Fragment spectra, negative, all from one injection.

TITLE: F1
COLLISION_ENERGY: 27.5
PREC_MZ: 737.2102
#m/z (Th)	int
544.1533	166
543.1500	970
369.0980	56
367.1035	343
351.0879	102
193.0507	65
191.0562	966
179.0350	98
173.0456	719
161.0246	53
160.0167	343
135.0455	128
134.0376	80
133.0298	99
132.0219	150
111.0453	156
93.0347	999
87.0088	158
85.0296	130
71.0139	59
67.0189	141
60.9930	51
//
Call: Candidate ion formulas, none certain: C37H37O16- (score 0.34, explains 100%). By mass alone: 111.0453 C6H7O2-, 93.0347 C6H5O-, 87.0088 C3H3O3-, 85.0296 C4H5O2-, 71.0139 C3H3O2-, 67.0189 C4H3O-. Possible markers: 93.0347 (phenolate).

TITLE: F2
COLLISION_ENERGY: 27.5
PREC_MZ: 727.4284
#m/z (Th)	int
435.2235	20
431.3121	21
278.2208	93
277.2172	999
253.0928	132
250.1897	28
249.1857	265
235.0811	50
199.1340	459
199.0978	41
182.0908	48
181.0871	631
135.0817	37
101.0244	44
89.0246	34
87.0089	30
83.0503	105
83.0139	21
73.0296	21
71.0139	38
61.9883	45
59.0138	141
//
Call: By mass alone: 83.0503 C5H7O-, 59.0138 C2H3O2-.

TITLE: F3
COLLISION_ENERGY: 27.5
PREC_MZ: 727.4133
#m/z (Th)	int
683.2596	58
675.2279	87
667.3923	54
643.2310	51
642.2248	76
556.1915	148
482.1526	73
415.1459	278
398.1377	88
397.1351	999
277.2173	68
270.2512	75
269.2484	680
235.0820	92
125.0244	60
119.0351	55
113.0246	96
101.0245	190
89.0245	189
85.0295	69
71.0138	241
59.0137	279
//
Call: Tentative composition C34H63O16-.
Peak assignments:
- 59.0137: C2H3O2-
- 71.0138: C3H3O2-
- 85.0295: C4H5O2-
- 89.0245: C3H5O3-
- 101.0245: C4H5O3-
- 113.0246: C5H5O3-
- 119.0351: C4H7O4-
- 125.0244: C6H5O3-
- 235.0820: C9H15O7-
- 269.2484: C17H33O2-
- 277.2173: C18H29O2-
- 397.1351: C15H25O12-
- 415.1459: C15H27O13-
- 667.3923: C32H59O14- (loss of C2H4O2)

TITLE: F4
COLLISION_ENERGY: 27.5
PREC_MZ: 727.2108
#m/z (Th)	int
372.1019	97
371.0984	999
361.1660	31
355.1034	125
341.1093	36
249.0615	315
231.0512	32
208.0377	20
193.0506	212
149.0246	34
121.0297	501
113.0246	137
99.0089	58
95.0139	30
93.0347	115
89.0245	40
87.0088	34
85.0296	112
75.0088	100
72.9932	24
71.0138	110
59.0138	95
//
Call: Candidate ion formulas, none certain: C32H39O19- (score 0.47, explains 100%). By mass alone: 113.0246 C5H5O3-, 99.0089 C4H3O3-, 93.0347 C6H5O-, 85.0296 C4H5O2-, 75.0088 C2H3O3-, 71.0138 C3H3O2-, 59.0138 C2H3O2-.

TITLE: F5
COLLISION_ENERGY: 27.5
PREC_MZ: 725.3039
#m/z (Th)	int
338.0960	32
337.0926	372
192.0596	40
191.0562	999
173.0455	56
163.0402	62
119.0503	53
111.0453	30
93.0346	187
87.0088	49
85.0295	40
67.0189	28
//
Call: Candidate ion formulas, none certain: C35H49O16- (score 0.45, explains 95%). By mass alone: 93.0346 C6H5O-. Possible markers: 93.0346 (phenolate).

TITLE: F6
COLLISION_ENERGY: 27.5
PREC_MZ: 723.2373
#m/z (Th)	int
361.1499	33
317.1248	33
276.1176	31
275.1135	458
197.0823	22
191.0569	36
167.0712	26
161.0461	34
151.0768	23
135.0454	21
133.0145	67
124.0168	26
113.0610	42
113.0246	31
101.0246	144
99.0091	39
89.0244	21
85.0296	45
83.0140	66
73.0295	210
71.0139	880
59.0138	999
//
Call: Candidate ion formulas, none certain: C30H43O20- (score 0.49, explains 97%). By mass alone: 101.0246 C4H5O3-, 83.0140 C4H3O2-, 73.0295 C3H5O2-, 71.0139 C3H3O2-, 59.0138 C2H3O2-.

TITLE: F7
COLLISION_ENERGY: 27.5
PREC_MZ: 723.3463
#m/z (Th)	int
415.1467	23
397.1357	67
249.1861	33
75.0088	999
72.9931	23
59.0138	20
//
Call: Candidate ion formulas, none certain: C33H55O17- (score 0.42, explains 95%). By mass alone: 75.0088 C2H3O3-.

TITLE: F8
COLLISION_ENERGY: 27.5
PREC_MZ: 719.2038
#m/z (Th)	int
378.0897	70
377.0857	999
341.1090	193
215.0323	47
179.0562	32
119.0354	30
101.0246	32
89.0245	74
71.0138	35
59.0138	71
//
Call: Candidate ion formulas, none certain: C43H31N2O9- (score 0.09, explains 94%). By mass alone: 89.0245 C3H5O3-, 59.0138 C2H3O2-.

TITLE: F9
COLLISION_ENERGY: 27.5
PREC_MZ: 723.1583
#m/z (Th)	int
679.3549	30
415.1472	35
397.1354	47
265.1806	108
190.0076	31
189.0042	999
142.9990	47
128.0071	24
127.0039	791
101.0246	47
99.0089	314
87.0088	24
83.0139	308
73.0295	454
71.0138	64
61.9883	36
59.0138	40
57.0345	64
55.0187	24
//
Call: Candidate ion formulas, none certain: C23H35N2O24- (score 0.45, explains 95%). By mass alone: 127.0039 C5H3O4-, 99.0089 C4H3O3-, 83.0139 C4H3O2-, 73.0295 C3H5O2-, 71.0138 C3H3O2-, 57.0345 C3H5O-.

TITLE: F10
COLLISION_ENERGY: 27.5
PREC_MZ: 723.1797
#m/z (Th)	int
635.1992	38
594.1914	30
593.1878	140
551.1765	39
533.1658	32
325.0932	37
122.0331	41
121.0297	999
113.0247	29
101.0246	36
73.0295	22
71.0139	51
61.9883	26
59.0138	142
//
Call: By mass alone: 71.0139 C3H3O2-, 59.0138 C2H3O2-.

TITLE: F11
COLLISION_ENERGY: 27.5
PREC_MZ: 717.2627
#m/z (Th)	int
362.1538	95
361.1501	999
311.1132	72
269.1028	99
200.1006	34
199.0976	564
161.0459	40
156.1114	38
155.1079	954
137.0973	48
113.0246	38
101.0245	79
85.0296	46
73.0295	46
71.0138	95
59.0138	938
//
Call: Candidate ion formulas, none certain: C32H45O18- (score 0.29, explains 93%). By mass alone: 155.1079 C9H15O2-, 101.0245 C4H5O3-, 71.0138 C3H3O2-, 59.0138 C2H3O2-.

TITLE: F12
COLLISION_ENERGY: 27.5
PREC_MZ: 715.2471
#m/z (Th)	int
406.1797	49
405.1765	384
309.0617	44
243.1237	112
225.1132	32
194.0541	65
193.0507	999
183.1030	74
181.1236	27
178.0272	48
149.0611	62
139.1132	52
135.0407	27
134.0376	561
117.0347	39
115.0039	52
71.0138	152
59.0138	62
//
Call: By mass alone: 139.1132 C9H15O-, 115.0039 C4H3O4-, 71.0138 C3H3O2-, 59.0138 C2H3O2-.

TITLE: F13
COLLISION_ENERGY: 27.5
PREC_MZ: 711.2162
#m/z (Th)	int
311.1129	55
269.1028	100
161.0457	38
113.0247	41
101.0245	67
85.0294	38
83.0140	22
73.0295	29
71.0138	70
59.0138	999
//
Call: C32H39O18-; most likely C31H38O16 as [M+HCOO]-. No structure assigned.
Peak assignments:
- 59.0138: C2H3O2-
- 71.0138: C3H3O2-
- 101.0245: C4H5O3-
- 113.0247: C5H5O3-
- 269.1028: C13H17O6-
- 311.1129: C15H19O7-

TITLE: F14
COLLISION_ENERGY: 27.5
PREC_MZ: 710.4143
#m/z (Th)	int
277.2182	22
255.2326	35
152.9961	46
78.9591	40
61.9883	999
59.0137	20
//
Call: Candidate ion formulas, none certain: C34H66NO10P2- (score 0.37, explains 95%).

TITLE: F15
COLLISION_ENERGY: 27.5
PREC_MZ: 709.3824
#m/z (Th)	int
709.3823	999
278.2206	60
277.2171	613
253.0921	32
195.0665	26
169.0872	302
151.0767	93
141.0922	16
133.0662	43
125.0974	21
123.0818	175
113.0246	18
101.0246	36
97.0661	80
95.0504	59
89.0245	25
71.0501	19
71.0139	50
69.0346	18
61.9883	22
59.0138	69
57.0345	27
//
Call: Tentative composition C37H57O13-.
Peak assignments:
- 57.0345: C3H5O-
- 59.0138: C2H3O2-
- 71.0139: C3H3O2-
- 89.0245: C3H5O3-
- 95.0504: C6H7O-
- 97.0661: C6H9O-
- 101.0246: C4H5O3-
- 123.0818: C8H11O-
- 133.0662: C9H9O-
- 151.0767: C9H11O2-
- 169.0872: C9H13O3-
- 195.0665: C10H11O4-
- 277.2171: C18H29O2-
- 709.3823: C37H57O13- (precursor)

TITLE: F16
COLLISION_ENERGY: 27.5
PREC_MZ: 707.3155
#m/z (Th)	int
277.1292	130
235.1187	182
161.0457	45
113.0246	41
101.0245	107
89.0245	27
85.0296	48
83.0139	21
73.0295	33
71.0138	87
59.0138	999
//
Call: Tentative composition C32H51O17-.
Peak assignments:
- 59.0138: C2H3O2-
- 71.0138: C3H3O2-
- 85.0296: C4H5O2-
- 101.0245: C4H5O3-
- 113.0246: C5H5O3-
- 161.0457: C6H9O5-
- 235.1187: C10H19O6-
- 277.1292: C12H21O7-

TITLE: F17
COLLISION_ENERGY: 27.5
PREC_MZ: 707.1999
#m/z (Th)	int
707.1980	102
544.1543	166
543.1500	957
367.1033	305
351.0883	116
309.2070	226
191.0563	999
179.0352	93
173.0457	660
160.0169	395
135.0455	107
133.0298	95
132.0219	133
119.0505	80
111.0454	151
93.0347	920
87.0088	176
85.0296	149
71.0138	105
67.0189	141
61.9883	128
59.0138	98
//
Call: Candidate ion formulas, none certain: C36H35O15- (score 0.22, explains 96%). By mass alone: 111.0454 C6H7O2-, 93.0347 C6H5O-, 87.0088 C3H3O3-, 85.0296 C4H5O2-, 71.0138 C3H3O2-, 67.0189 C4H3O-, 59.0138 C2H3O2-. Possible markers: 93.0347 (phenolate).

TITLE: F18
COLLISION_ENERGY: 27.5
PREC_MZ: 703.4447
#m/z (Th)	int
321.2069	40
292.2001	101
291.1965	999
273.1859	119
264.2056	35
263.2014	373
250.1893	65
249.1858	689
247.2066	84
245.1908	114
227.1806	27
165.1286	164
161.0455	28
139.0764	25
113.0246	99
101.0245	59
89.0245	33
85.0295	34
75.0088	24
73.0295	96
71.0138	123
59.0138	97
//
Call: Candidate ion formulas, none certain: C39H64N2O7P- (score 0.09, explains 100%). By mass alone: 165.1286 C11H17O-, 113.0246 C5H5O3-, 101.0245 C4H5O3-, 73.0295 C3H5O2-, 71.0138 C3H3O2-, 59.0138 C2H3O2-.

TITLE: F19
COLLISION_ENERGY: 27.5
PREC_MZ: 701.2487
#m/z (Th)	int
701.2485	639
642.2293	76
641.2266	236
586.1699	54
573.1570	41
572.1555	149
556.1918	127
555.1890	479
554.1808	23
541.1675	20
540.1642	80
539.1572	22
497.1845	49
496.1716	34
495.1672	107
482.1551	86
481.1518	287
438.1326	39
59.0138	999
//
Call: Candidate ion formulas, none certain: C33H38FN4O12- (score 0.81, explains 100%). If right, neutral C33H39FN4O12, [M-H]-. Assuming C33H38FN4O12-: main product ions: 641.2266 C31H34FN4O10-, 586.1699 C27H28N3O12-, 59.0138 C2H3O2-.

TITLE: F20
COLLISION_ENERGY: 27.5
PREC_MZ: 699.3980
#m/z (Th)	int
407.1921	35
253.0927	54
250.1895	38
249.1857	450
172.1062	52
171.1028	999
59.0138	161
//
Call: By mass alone: 171.1028 C9H15O3-, 59.0138 C2H3O2-.

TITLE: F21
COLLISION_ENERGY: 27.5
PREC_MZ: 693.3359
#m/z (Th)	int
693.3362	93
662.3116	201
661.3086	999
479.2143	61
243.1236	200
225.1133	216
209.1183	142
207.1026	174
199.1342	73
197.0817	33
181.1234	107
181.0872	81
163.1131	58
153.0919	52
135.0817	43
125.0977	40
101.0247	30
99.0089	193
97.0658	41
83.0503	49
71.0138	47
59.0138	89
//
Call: Candidate ion formulas, none certain: C32H53O16- (score 0.36, explains 93%). By mass alone: 163.1131 C11H15O-, 99.0089 C4H3O3-, 59.0138 C2H3O2-.

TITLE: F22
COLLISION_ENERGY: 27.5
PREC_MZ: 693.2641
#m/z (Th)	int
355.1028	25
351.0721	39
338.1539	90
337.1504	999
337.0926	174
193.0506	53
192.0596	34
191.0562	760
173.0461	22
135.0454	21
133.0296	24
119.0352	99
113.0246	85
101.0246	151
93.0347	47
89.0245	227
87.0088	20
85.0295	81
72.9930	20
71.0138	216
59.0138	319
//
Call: By mass alone: 119.0352 C4H7O4-, 113.0246 C5H5O3-, 101.0246 C4H5O3-, 89.0245 C3H5O3-, 85.0295 C4H5O2-, 71.0138 C3H3O2-, 59.0138 C2H3O2-. Possible markers: 89.0245 (lactate).

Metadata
Species named by the depositors: Coriandrum sativum
Acquired on: Q Exactive
Study: Reference metabolome of Coriandrum sativum, several tissues, redundant spectra removed
